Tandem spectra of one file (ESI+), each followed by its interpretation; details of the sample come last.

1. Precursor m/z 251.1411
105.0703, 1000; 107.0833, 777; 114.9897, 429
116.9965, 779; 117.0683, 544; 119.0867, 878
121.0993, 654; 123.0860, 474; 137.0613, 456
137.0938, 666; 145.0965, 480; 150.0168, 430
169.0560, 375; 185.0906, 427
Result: Fragments with one fitting formula: 145.0965 C6H13N2O2+, 119.0867 C9H11+, 105.0703 C8H9+. Observed at 10.4 min.

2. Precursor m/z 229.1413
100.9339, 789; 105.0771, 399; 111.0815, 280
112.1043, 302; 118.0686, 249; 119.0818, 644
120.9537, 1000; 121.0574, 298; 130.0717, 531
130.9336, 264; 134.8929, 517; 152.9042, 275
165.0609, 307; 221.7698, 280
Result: No annotation. Observed at 10.6 min.

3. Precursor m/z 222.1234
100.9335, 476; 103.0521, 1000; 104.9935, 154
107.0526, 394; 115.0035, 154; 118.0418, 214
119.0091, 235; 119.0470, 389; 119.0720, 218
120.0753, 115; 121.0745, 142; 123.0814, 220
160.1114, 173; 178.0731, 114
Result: Not annotated. Observed at 10.6 min.

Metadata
Listed for the study as a whole: rat, mouse
Acquired on: 6530 QTOF/MS
Preparation in this study: Plasma samples from orally dosed animals analysed by LC-MS/MS on an Agilent 6530 QTOF.
Material: plasma
Time: 4 h
Study: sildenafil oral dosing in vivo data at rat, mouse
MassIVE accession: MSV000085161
